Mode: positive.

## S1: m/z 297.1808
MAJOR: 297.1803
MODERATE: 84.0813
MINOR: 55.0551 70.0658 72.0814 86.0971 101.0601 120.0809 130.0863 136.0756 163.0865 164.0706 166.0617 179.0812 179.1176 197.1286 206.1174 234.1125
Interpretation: Formula candidates: C15H25N2O4+ (score 0.56, explains 84%). Top candidate: [M+H]+ of C15H24N2O4. Assuming C15H25N2O4+: fragments: 234.1125 C13H16NO3+, 206.1174 C12H16NO2+, 197.1286 C10H17N2O2+, 179.1176 C10H15N2O+, 179.0812 C9H11N2O2+, 164.0706 C9H10NO2+, 163.0865 C9H11N2O+, 136.0756 C8H10NO+, 130.0863 C6H12NO2+, 120.0809 C8H10N+, 101.0601 C5H9O2+, 86.0971 C5H12N+, 84.0813 C5H10N+, 72.0814 C4H10N+, 70.0658 C4H8N+, 55.0551 C4H7+. Losses from the precursor: C3H9NO2 to 206.1174. tR 30 s.

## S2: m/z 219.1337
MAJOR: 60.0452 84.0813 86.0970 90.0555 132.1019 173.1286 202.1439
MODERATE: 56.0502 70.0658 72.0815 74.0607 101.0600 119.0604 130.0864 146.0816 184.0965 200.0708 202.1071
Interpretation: Tentatively Serylleucine, CC(C)CC(NC(=O)C(N)CO)C(=O)O or a related isomer (C9H18N2O4, [M+H]+). Class: Carboxylic acids and derivatives. Confidence 0.61. tR 31 s.
Assigned peaks: 56.0502: C3H6N+ (C6H13NO4 lost) | 60.0452: C2H6NO+ (C7H13NO3 lost) | 70.0658: C4H8N+ (C5H11NO4 lost) | 72.0815: C4H10N+ (C5H9NO4 lost) | 74.0607: C3H8NO+ (C6H11NO3 lost) | 84.0813: C5H10N+ (C4H9NO4 lost) | 86.0970: C5H12N+ (C4H7NO4 lost) | 90.0555: C3H8NO2+ (C6H11NO2 lost) | 101.0600: C5H9O2+ (C4H10N2O2 lost) | 119.0604: C7H7N2+ (C2H12O4 lost) | 130.0864: C6H12NO2+ (C3H7NO2 lost) | 132.1019: C6H14NO2+ (C3H5NO2 lost) | 146.0816: C6H12NO3+ (C3H7NO lost) | 173.1286: C8H17N2O2+ (CH2O2 lost) | 184.0965: C9H14NO3+ (H2O + NH3 lost) | 202.1071: C9H16NO4+ (NH3 lost)
Possible structures for C9H18N2O4 [M+H]+ (probability): Serylleucine, CC(C)CC(NC(=O)C(N)CO)C(=O)O: 19% | Ser-Ile, CCC(C)C(NC(=O)C(N)CO)C(=O)O: 19% | not listed: 62%

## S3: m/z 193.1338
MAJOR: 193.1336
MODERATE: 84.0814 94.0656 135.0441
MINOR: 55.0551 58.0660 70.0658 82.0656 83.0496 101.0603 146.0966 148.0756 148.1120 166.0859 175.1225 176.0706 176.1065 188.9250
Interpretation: Ion formula probably C11H17N2O+. This ion alone may not settle the call. Confidence 0.58. tR 31 s.
Assigned peaks: 55.0551: C4H7+ (C7H10N2O lost) | 58.0660: C3H8N+ (C8H9NO lost) | 70.0658: C4H8N+ (C7H9NO lost) | 82.0656: C5H8N+ (C6H9NO lost) | 83.0496: C5H7O+ (C6H10N2 lost) | 84.0814: C5H10N+ (C6H7NO lost) | 94.0656: C6H8N+ (C5H9NO lost) | 146.0966: C10H12N+ (CH5NO lost) | 148.0756: C9H10NO+ (C2H7N lost) | 148.1120: C10H14N+ (CH3NO lost) | 175.1225: C11H15N2+ (H2O lost) | 176.1065: C11H14NO+ (NH3 lost) | 193.1336: C11H17N2O+ (precursor)

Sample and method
Species: Rattus norvegicus
MS platform: Q Exactive
Method: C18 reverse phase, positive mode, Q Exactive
Extract: methanol-water methanol-water (1:1)
Material: feces
Treatment: control diet
Strain: Sprague Dawley
Time: time point 1
Latitude and longitude as deposited: 42.06 N, 87.67 W
Title: ONR Primary - Stool and Plasma
Keywords: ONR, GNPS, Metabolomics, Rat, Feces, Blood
